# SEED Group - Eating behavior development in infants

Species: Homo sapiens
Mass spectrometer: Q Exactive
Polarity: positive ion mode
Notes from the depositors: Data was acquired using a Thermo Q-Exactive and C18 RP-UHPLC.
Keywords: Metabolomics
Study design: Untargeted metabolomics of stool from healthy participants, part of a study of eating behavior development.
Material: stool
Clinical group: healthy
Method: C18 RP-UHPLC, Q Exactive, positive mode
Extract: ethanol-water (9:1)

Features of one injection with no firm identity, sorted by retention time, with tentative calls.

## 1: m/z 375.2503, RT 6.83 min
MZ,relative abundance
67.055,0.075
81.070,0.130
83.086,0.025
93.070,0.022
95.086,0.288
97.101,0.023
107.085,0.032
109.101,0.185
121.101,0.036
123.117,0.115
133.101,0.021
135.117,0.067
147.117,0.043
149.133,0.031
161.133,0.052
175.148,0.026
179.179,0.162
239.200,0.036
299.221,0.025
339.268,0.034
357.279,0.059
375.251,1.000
Ion formula probably C23H35O4+. A better scan would help confirm this.
Peak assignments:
67.055 C5H7+
81.070 C6H9+
83.086 C6H11+
93.070 C7H9+
95.086 C7H11+
97.101 C7H13+
107.085 C8H11+
109.101 C8H13+
121.101 C9H13+
123.117 C9H15+
135.117 C10H15+
147.117 C11H15+
149.133 C11H17+
161.133 C12H17+
175.148 C13H19+
179.179 C13H23+
239.200 C15H27O2+
299.221 C17H31O4+ (loss of C6H4)
375.251 C23H35O4+ precursor

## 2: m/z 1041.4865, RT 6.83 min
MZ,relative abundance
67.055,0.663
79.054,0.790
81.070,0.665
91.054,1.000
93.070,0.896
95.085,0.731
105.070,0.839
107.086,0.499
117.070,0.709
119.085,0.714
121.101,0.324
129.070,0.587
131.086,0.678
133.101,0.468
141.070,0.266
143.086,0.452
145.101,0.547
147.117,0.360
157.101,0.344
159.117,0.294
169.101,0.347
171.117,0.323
Low-mass fragments fit 171.117 C13H15+, 169.101 C13H13+, 159.117 C12H15+, 157.101 C12H13+, 147.117 C11H15+, 145.101 C11H13+, 143.086 C11H11+, 141.070 C11H9+, 131.086 C10H11+, 129.070 C10H9+, 121.101 C9H13+, 119.085 C9H11+, 117.070 C9H9+, 107.086 C8H11+, 105.070 C8H9+, 95.085 C7H11+, 93.070 C7H9+, 91.054 C7H7+, 81.070 C6H9+, 79.054 C6H7+, 67.055 C5H7+. Often a marker: 91.054 (benzyl or tropylium); isomers are possible. No confident formula. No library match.

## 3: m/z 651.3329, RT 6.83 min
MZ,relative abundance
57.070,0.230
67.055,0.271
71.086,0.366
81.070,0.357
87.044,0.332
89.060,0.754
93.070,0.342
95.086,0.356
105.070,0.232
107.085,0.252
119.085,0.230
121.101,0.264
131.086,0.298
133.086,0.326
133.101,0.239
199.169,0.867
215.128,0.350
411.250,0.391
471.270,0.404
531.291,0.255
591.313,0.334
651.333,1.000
Precursor loses C2H4O2 to 591.313, C6H12O6 to 471.270. Low-mass fragments fit 131.086 C10H11+, 121.101 C9H13+, 119.085 C9H11+, 107.085 C8H11+, 105.070 C8H9+, 95.086 C7H11+, 93.070 C7H9+, 89.060 C4H9O2+, 87.044 C4H7O2+, 81.070 C6H9+, 71.086 C5H11+, 67.055 C5H7+, 57.070 C4H9+. Often a marker: 89.060 (polyethylene glycol unit); isomers are possible. Tentative formulas, best first: C29H51N2O14+ (100% of fragment height). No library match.

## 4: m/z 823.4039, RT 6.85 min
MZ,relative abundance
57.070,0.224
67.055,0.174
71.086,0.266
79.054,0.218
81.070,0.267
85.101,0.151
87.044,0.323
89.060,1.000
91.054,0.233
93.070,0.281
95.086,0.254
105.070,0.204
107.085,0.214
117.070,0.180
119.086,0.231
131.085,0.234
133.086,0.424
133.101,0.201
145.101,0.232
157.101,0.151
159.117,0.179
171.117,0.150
Low-mass fragments fit 171.117 C13H15+, 159.117 C12H15+, 157.101 C12H13+, 145.101 C11H13+, 131.085 C10H11+, 119.086 C9H11+, 117.070 C9H9+, 107.085 C8H11+, 105.070 C8H9+, 95.086 C7H11+, 93.070 C7H9+, 91.054 C7H7+, 89.060 C4H9O2+, 87.044 C4H7O2+, 85.101 C6H13+, 81.070 C6H9+, 79.054 C6H7+, 71.086 C5H11+, 67.055 C5H7+, 57.070 C4H9+. Often a marker: 91.054 (benzyl or tropylium), 89.060 (polyethylene glycol unit); isomers are possible. No confident formula. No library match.

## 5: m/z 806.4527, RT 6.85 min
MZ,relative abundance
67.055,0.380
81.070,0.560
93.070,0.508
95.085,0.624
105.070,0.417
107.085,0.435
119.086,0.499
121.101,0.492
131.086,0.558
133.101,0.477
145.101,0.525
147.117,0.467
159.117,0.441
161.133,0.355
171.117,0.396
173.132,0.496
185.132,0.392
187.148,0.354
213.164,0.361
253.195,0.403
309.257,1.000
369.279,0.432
Ion C39H68NO16+, likely [M+NH4]+ of C39H64O16; structure open. Likely class: Steroids and steroid derivatives.
Peak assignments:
67.055 C5H7+
81.070 C6H9+
93.070 C7H9+
95.085 C7H11+
105.070 C8H9+
107.085 C8H11+
119.086 C9H11+
121.101 C9H13+
131.086 C10H11+
145.101 C11H13+
147.117 C11H15+
159.117 C12H15+
161.133 C12H17+
171.117 C13H15+
173.132 C13H17+
185.132 C14H17+
187.148 C14H19+
213.164 C16H21+
253.195 C19H25+
309.257 C23H33+
369.279 C25H37O2+

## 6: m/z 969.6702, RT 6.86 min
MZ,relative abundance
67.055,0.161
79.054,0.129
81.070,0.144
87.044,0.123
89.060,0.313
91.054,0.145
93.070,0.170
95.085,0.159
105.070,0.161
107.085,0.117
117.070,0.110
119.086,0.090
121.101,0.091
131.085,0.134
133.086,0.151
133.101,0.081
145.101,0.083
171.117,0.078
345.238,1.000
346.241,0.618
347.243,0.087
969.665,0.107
Tentatively CC(O)COC(C)COC(C)COC(C)COC(C)COC(C)COC(C)COC(C)COC(C)COC(C)COC(C)COC(C)COC(C)COC(C)COC(C)COC(C)CO (C48H98O17, [M+Na]+). Likely class: Organooxygen compounds. This ion alone may not settle the call.
Peak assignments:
67.055 C5H7+
79.054 C6H7+
81.070 C6H9+
87.044 C4H7O2+
89.060 C4H9O2+
91.054 C7H7+
93.070 C7H9+
95.085 C7H11+
105.070 C8H9+
107.085 C8H11+
117.070 C9H9+
119.086 C9H11+
121.101 C9H13+
131.085 C10H11+
145.101 C11H13+
171.117 C13H15+
969.665 C48H98NaO17+ precursor

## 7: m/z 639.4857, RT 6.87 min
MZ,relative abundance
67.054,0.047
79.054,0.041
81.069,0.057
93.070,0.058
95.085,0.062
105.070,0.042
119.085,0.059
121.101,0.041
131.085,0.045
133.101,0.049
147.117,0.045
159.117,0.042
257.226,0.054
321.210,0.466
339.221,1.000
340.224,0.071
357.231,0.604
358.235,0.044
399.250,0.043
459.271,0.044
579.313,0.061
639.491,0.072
Low-mass fragments fit 119.085 C9H11+, 95.085 C7H11+, 93.070 C7H9+, 81.069 C6H9+. Tentative formulas, best first: C34H73O6P2+ (89% of fragment height). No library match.

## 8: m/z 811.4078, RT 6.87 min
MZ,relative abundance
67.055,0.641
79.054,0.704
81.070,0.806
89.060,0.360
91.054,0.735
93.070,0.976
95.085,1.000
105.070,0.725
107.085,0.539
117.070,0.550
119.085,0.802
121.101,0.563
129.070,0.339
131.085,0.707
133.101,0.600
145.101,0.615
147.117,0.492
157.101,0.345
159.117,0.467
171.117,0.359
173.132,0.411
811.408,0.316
Ion C39H64NaO16+, likely [M+Na]+ of C39H64O16; structure open. This ion alone may not settle the call.
Peak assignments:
67.055 C5H7+
79.054 C6H7+
81.070 C6H9+
89.060 C4H9O2+
91.054 C7H7+
93.070 C7H9+
95.085 C7H11+
105.070 C8H9+
107.085 C8H11+
117.070 C9H9+
119.085 C9H11+
121.101 C9H13+
129.070 C10H9+
131.085 C10H11+
145.101 C11H13+
147.117 C11H15+
157.101 C12H13+
159.117 C12H15+
171.117 C13H15+
173.132 C13H17+
811.408 C39H64NaO16+ precursor

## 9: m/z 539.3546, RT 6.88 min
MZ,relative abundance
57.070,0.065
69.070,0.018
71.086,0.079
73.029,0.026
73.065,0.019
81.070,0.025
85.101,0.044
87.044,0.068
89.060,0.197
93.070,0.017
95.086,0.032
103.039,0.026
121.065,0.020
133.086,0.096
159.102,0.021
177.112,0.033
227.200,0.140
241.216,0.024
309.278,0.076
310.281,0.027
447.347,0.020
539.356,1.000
Low-mass fragments fit 159.102 C8H15O3+, 103.039 C4H7O3+, 95.086 C7H11+, 93.070 C7H9+, 89.060 C4H9O2+, 87.044 C4H7O2+, 85.101 C6H13+, 81.070 C6H9+, 73.065 C4H9O+, 73.029 C3H5O2+, 71.086 C5H11+, 69.070 C5H9+, 57.070 C4H9+. Often a marker: 89.060 (polyethylene glycol unit); isomers are possible. Tentative formulas, best first: C30H51O8+ (96% of fragment height). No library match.

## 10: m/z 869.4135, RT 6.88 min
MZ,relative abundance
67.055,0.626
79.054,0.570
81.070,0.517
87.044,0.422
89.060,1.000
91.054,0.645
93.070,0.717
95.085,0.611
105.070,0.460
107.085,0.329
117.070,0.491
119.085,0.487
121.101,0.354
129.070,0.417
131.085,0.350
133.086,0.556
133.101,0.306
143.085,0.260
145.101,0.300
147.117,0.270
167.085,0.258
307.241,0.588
Low-mass fragments fit 147.117 C11H15+, 145.101 C11H13+, 143.085 C11H11+, 131.085 C10H11+, 129.070 C10H9+, 121.101 C9H13+, 119.085 C9H11+, 117.070 C9H9+, 107.085 C8H11+, 105.070 C8H9+, 95.085 C7H11+, 93.070 C7H9+, 91.054 C7H7+, 89.060 C4H9O2+, 87.044 C4H7O2+, 81.070 C6H9+, 79.054 C6H7+, 67.055 C5H7+. Often a marker: 91.054 (benzyl or tropylium), 89.060 (polyethylene glycol unit); isomers are possible. No confident formula. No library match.

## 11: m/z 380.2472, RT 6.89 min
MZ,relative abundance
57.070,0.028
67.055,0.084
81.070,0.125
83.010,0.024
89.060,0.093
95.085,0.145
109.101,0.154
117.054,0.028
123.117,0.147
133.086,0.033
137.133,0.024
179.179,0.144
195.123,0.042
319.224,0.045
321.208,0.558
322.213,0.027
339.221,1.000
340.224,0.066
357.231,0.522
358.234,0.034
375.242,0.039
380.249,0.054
Low-mass fragments fit 123.117 C9H15+, 109.101 C8H13+, 95.085 C7H11+, 89.060 C4H9O2+, 81.070 C6H9+, 67.055 C5H7+. No confident formula. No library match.

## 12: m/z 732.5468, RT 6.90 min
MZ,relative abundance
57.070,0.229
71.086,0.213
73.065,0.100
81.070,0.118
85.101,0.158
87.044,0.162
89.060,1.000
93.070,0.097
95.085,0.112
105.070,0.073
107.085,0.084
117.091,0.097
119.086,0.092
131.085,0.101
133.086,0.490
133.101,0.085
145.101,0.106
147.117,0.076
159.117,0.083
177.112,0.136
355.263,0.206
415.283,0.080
Ion C36H78NO13+, likely [M+NH4]+ of C36H74O13; structure open.
Candidates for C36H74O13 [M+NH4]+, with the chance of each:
CCCCCCCCCCCCOCCOCCOCCOCCOCCOCCOCCOCCOCCOCCOCCOCCO: 43%
CCCCCCCCCCCCC(O)COCCOCCOCCOCCOCCOCCOCCOCCOCCOCCOCCO: 5%
CCCCCCCOCCOCCOCCOCCOCCOCCOCCOCCOCCOCCOCCOCCOCCCCC: 4%
CCCCCCOCCOCCOCCOCCOCCOCCOCCOCCOCCOCCOCCOCCOCCCCCC: 4%
CCCCCCCCOCCOCCOCCOCCOCCOCCOCCOCCOCCOCCOCCOCCOCCCC: 4%
other: 40%
Peak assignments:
57.070 C4H9+
71.086 C5H11+
73.065 C4H9O+
81.070 C6H9+
85.101 C6H13+
87.044 C4H7O2+
89.060 C4H9O2+
93.070 C7H9+
95.085 C7H11+
105.070 C8H9+
107.085 C8H11+
117.091 C6H13O2+
119.086 C9H11+
131.085 C10H11+
145.101 C11H13+
147.117 C11H15+
159.117 C12H15+
177.112 C8H17O4+
355.263 C24H35O2+

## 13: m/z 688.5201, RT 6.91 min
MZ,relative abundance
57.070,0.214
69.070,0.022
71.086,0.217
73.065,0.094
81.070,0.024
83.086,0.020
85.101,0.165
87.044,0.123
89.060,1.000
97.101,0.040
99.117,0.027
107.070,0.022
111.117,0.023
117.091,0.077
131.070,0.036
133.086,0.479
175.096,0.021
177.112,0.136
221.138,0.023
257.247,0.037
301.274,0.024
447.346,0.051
Tentatively CCCCCCCCCCCCOCCOCCOCCOCCOCCOCCOCCOCCOCCOCCOCCO or a related isomer (C34H70O12, [M+NH4]+). Likely class: Organooxygen compounds.
Candidates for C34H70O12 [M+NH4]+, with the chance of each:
CCCCCCCCCCCCOCCOCCOCCOCCOCCOCCOCCOCCOCCOCCOCCO: 57%
other: 43%
Peak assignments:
57.070 C4H9+
71.086 C5H11+
73.065 C4H9O+
85.101 C6H13+
87.044 C4H7O2+
89.060 C4H9O2+
117.091 C6H13O2+
177.112 C8H17O4+

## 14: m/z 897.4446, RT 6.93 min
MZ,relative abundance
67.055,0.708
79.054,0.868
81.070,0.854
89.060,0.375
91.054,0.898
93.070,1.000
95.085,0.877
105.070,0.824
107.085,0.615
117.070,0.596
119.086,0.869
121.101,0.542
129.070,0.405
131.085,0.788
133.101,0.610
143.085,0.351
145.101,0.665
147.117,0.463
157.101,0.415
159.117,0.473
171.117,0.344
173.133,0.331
Low-mass fragments fit 173.133 C13H17+, 171.117 C13H15+, 159.117 C12H15+, 157.101 C12H13+, 147.117 C11H15+, 145.101 C11H13+, 143.085 C11H11+, 131.085 C10H11+, 129.070 C10H9+, 121.101 C9H13+, 119.086 C9H11+, 117.070 C9H9+, 107.085 C8H11+, 105.070 C8H9+, 95.085 C7H11+, 93.070 C7H9+, 91.054 C7H7+, 89.060 C4H9O2+, 81.070 C6H9+, 79.054 C6H7+, 67.055 C5H7+. Often a marker: 91.054 (benzyl or tropylium), 89.060 (polyethylene glycol unit); isomers are possible. No confident formula. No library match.

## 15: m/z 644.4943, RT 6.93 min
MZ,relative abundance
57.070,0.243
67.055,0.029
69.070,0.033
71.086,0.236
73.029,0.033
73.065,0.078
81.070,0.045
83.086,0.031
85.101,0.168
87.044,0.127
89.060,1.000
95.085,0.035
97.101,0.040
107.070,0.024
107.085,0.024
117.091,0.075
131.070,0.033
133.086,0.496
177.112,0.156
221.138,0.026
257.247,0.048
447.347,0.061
Tentatively CCCCCCCCCCCCOCCOCCOCCOCCOCCOCCOCCOCCOCCOCCO or a related isomer (C32H66O11, [M+NH4]+). Likely class: Organooxygen compounds.
Candidates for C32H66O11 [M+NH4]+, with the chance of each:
CCCCCCCCCCCCOCCOCCOCCOCCOCCOCCOCCOCCOCCOCCO: 53%
other: 47%
Peak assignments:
57.070 C4H9+
71.086 C5H11+
73.065 C4H9O+
81.070 C6H9+
85.101 C6H13+
87.044 C4H7O2+
89.060 C4H9O2+
97.101 C7H13+
117.091 C6H13O2+
177.112 C8H17O4+
257.247 C16H33O2+

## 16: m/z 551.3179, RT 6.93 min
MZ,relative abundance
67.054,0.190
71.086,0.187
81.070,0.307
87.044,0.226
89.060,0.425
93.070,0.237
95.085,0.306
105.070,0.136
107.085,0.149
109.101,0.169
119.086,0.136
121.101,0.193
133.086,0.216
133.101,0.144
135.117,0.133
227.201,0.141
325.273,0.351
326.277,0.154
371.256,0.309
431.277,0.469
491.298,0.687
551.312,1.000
Precursor loses C2H4O2 to 491.298, C6H12O6 to 371.256. Low-mass fragments fit 135.117 C10H15+, 121.101 C9H13+, 119.086 C9H11+, 109.101 C8H13+, 107.085 C8H11+, 105.070 C8H9+, 95.085 C7H11+, 93.070 C7H9+, 89.060 C4H9O2+, 87.044 C4H7O2+, 81.070 C6H9+, 71.086 C5H11+, 67.054 C5H7+. Often a marker: 89.060 (polyethylene glycol unit); isomers are possible. Tentative formulas, best first: C30H47O9+ (96% of fragment height); C25H47N2O11+ (96% of fragment height). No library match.

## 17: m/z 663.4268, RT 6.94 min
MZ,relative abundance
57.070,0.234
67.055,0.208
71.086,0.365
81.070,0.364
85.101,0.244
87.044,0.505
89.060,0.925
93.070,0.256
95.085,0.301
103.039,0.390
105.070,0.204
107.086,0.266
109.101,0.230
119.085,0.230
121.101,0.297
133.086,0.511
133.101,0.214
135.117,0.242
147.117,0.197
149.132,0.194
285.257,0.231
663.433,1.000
Low-mass fragments fit 149.132 C11H17+, 147.117 C11H15+, 135.117 C10H15+, 121.101 C9H13+, 119.085 C9H11+, 109.101 C8H13+, 107.086 C8H11+, 105.070 C8H9+, 103.039 C4H7O3+, 95.085 C7H11+, 93.070 C7H9+, 89.060 C4H9O2+, 87.044 C4H7O2+, 85.101 C6H13+, 81.070 C6H9+, 71.086 C5H11+, 67.055 C5H7+, 57.070 C4H9+. Often a marker: 89.060 (polyethylene glycol unit); isomers are possible. No confident formula. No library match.

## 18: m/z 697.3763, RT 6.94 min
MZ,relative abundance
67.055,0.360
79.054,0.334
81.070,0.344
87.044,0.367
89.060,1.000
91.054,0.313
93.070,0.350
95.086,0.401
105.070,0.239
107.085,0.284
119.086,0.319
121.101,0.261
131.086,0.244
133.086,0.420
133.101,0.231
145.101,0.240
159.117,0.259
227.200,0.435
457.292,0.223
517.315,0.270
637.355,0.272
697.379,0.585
Precursor loses C2H4O2 to 637.355, C6H12O6 to 517.315. Low-mass fragments fit 159.117 C12H15+, 145.101 C11H13+, 131.086 C10H11+, 121.101 C9H13+, 119.086 C9H11+, 107.085 C8H11+, 105.070 C8H9+, 95.086 C7H11+, 93.070 C7H9+, 91.054 C7H7+, 89.060 C4H9O2+, 87.044 C4H7O2+, 81.070 C6H9+, 79.054 C6H7+, 67.055 C5H7+. Often a marker: 91.054 (benzyl or tropylium), 89.060 (polyethylene glycol unit); isomers are possible. Tentative formulas, best first: C36H57O13+ (100% of fragment height). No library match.

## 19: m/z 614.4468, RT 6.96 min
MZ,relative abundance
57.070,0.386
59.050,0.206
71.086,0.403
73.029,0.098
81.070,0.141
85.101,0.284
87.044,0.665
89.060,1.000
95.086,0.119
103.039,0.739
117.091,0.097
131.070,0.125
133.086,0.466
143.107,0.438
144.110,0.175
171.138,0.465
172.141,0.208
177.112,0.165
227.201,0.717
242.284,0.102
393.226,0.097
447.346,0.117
Ion C30H64NO11+, likely [M+NH4]+ of C30H60O11; structure open.
Candidates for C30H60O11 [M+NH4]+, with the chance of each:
CCCCCCCCCCCC(=O)OCCOCCOCCOCCOCCOCCOCCOCCOCCO: 38%
CCCCCCCCCCOCCOCCOCCOCCOCCOCCOCCOCCOCCOC(C)=O: 7%
CCCCCCCCCCCCOCCOCCOCCOCCOCCOCCOCCOCCOCC(=O)O: 5%
CCCCCCCCCCOCCOCCOCCOCCOCCOCCOCCOCCOCCC(=O)OC: 3%
CCCCCCOCCOCCOCCOCCOCCOCCOCCOCCOCCOC(=O)CCCCC: 3%
other: 44%
Peak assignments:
57.070 C4H9+
59.050 C3H7O+
71.086 C5H11+
73.029 C3H5O2+
81.070 C6H9+
85.101 C6H13+
87.044 C4H7O2+
89.060 C4H9O2+
95.086 C7H11+
103.039 C4H7O3+
117.091 C6H13O2+
131.070 C6H11O3+
143.107 C8H15O2+
171.138 C10H19O2+
177.112 C8H17O4+
227.201 C14H27O2+
242.284 C16H36N+

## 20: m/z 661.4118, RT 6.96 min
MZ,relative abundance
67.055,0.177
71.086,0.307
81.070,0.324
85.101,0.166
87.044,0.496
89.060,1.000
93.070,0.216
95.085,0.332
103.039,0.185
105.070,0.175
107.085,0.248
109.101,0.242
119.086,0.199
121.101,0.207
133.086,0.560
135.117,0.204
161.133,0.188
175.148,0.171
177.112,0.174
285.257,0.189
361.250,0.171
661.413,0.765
Low-mass fragments fit 161.133 C12H17+, 135.117 C10H15+, 121.101 C9H13+, 119.086 C9H11+, 109.101 C8H13+, 107.085 C8H11+, 105.070 C8H9+, 103.039 C4H7O3+, 95.085 C7H11+, 93.070 C7H9+, 89.060 C4H9O2+, 87.044 C4H7O2+, 85.101 C6H13+, 81.070 C6H9+, 71.086 C5H11+, 67.055 C5H7+. Often a marker: 89.060 (polyethylene glycol unit); isomers are possible. Tentative formulas, best first: C34H61O12+ (96% of fragment height). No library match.

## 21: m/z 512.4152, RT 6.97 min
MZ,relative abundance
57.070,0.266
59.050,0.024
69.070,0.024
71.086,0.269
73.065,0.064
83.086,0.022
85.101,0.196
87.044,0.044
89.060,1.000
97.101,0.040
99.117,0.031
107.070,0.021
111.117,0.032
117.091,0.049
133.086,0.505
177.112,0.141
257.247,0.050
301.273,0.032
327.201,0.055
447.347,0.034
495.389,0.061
Tentatively Dodecylheptaglycol, CCCCCCCCCCCCOCCOCCOCCOCCOCCOCCOCCO or a related isomer (C26H54O8, [M+NH4]+). Likely class: Organooxygen compounds.
Candidates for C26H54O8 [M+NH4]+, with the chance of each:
Dodecylheptaglycol, CCCCCCCCCCCCOCCOCCOCCOCCOCCOCCOCCO: 54%
other: 46%
Peak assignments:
57.070 C4H9+
71.086 C5H11+
73.065 C4H9O+
85.101 C6H13+
87.044 C4H7O2+
89.060 C4H9O2+
117.091 C6H13O2+
177.112 C8H17O4+
257.247 C16H33O2+
327.201 C14H31O8+
495.389 C26H55O8+ (loss of NH3)

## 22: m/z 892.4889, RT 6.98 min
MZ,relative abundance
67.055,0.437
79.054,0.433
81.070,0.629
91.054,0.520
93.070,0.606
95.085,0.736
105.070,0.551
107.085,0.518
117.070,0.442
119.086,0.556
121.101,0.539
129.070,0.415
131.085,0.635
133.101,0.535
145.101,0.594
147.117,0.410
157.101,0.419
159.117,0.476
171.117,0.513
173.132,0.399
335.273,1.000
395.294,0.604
Low-mass fragments fit 173.132 C13H17+, 171.117 C13H15+, 159.117 C12H15+, 157.101 C12H13+, 147.117 C11H15+, 145.101 C11H13+, 131.085 C10H11+, 129.070 C10H9+, 121.101 C9H13+, 119.086 C9H11+, 117.070 C9H9+, 107.085 C8H11+, 105.070 C8H9+, 95.085 C7H11+, 93.070 C7H9+, 91.054 C7H7+, 81.070 C6H9+, 79.054 C6H7+, 67.055 C5H7+. Often a marker: 91.054 (benzyl or tropylium); isomers are possible. No confident formula. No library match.
